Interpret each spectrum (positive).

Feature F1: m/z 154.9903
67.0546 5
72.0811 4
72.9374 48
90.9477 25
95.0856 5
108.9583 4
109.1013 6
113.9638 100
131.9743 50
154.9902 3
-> Reads as inorganic or metal-containing ion. Eluted at 153 s.

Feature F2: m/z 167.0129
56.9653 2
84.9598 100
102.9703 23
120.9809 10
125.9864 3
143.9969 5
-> Likely calcium adduct ion: CaC5H7N2O2+. Eluted at 153 s.

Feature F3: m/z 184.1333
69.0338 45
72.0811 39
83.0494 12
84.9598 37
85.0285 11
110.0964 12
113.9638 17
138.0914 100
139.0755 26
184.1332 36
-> C10H18NO2+; most likely C10H17NO2 as [M+H]+. No structure assigned. Eluted at 153 s.
Annotated peaks: 69.0338: C4H5O+; 72.0811: C4H10N+; 83.0494: C5H7O+; 85.0285: C4H5O2+; 110.0964: C7H12N+; 138.0914: C8H12NO+; 139.0755: C8H11O2+; 184.1332: precursor
Chance of each structure for C10H17NO2 [M+H]+: ethyl (E)-3-pyrrolidin-1-ylbut-2-enoate, CCOC(=O)C=C(C)N1CCCC1: 15%; other: 85%

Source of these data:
Source given for the study: environmental samples
Mass spectrometer: Q Exactive
Preparation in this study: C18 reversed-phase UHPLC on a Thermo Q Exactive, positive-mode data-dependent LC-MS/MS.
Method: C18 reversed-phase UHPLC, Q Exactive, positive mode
Dataset: EMP 500 Metabolomics
Accession: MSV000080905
